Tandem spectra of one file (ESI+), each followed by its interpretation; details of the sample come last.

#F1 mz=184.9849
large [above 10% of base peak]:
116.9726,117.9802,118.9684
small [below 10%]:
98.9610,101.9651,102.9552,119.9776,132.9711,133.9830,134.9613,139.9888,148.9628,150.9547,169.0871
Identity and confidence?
Likely inorganic or metal-containing ion. Elutes at 11.2 min.

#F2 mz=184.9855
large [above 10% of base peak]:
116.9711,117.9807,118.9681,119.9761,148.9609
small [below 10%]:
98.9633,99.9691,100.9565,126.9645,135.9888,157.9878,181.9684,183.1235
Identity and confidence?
Likely inorganic or metal-containing ion. Elutes at 11.2 min.

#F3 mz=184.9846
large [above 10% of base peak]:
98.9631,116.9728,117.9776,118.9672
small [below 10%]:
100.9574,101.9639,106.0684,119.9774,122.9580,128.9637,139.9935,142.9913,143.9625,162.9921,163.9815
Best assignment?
Likely inorganic or metal-containing ion. Elutes at 11.2 min.

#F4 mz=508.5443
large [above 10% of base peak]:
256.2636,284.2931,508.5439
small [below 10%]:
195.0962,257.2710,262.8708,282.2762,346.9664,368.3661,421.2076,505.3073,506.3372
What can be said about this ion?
Tentative composition C34H70NO+. Elutes at 11.6 min.

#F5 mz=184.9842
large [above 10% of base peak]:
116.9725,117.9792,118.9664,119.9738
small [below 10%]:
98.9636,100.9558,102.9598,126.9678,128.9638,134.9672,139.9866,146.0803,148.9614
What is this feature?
Likely inorganic or metal-containing ion. Elutes at 11.8 min.

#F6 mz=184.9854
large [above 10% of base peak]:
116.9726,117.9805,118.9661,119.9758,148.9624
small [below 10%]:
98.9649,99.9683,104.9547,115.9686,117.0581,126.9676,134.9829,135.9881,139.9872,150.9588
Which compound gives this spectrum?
Likely inorganic or metal-containing ion. Elutes at 11.8 min.

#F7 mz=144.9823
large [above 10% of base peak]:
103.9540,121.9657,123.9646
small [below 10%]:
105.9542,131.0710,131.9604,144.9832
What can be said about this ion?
Likely inorganic or metal-containing ion. Elutes at 12.1 min.

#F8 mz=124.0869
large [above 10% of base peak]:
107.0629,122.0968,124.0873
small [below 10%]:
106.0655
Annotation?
Ion C6H10N3+, likely [M+H]+ of C6H9N3; structure open. Elutes at 12.2 min.

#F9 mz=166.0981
large [above 10% of base peak]:
107.0603 [C6H7N2+ (loss of C2H5NO)],124.0872 [C6H10N3+ (loss of C2H2O)],125.0893,148.0869 [C8H10N3+ (loss of H2O)]
small [below 10%]:
96.0697,108.0653,108.0820,109.0775,123.0709,123.0957,125.0693,126.0679,126.0916,132.0693,136.0875,140.0294,147.0889,164.0931,166.0992
Which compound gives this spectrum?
Tentative composition C8H12N3O+. Elutes at 12.2 min.
Candidates for C8H11N3O [M+H]+, with the chance of each: N-(4,6-dimethylpyrimidin-2-yl)acetamide, CC(=O)Nc1nc(C)cc(C)n1: 0.19; something else: 0.81

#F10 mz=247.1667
large [above 10% of base peak]:
107.0603 [C6H7N2+],124.0866 [C6H10N3+],125.0890,148.0864 [C8H10N3+ (loss of C4H9N3)],149.0886
small [below 10%]:
135.0948,163.1001,165.1161,166.1274,173.0394,189.1130 [C10H13N4+ (loss of C2H6N2)],204.1191,205.0709
Best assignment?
Tentative composition C12H19N6+. Another ion of the same compound would help confirm this. Elutes at 12.2 min.

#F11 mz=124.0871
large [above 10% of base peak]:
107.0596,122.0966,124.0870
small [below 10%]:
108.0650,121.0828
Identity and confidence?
The ion is C6H10N3+. Possibly formed in the source. Elutes at 12.3 min.

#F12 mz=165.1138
large [above 10% of base peak]:
107.0599 [C6H7N2+ (loss of C2H6N2)],123.0761,124.0867 [C6H10N3+ (loss of C2H3N)],125.0719,125.0892,149.0837,163.0988
small [below 10%]:
103.0545,108.0653,114.9476,122.0770,126.0722,132.0680,136.0842,146.0793,148.0875 [C8H10N3+ (loss of NH3)],150.0681,151.0948
Identity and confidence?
The ion is C8H13N4+. This scan alone may not settle the call. Elutes at 12.3 min.

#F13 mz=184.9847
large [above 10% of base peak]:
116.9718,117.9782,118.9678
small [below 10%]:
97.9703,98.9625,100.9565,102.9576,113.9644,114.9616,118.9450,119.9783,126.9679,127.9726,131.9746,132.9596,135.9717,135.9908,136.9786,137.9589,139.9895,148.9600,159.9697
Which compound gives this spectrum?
Likely inorganic or metal-containing ion. Elutes at 12.3 min.

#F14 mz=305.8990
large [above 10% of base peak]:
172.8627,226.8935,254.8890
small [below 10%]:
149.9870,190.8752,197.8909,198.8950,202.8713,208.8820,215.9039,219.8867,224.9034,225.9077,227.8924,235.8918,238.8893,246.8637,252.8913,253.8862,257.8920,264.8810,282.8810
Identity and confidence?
Likely inorganic or metal-containing ion. Elutes at 12.5 min.

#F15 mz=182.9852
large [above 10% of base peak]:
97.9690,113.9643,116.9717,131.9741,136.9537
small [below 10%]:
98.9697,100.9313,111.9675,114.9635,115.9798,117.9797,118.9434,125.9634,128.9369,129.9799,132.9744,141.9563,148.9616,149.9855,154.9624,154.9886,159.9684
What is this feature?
Likely inorganic or metal-containing ion. Elutes at 12.6 min.

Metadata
Instrument: maXis
Run type: standard
Material: lithocholic acid standard
Method: positive ESI, C18, maXis qTOF
Dataset: BileAcid - AnimalExtracts 88 positive
Tags: bile acid, animal extract
Accession: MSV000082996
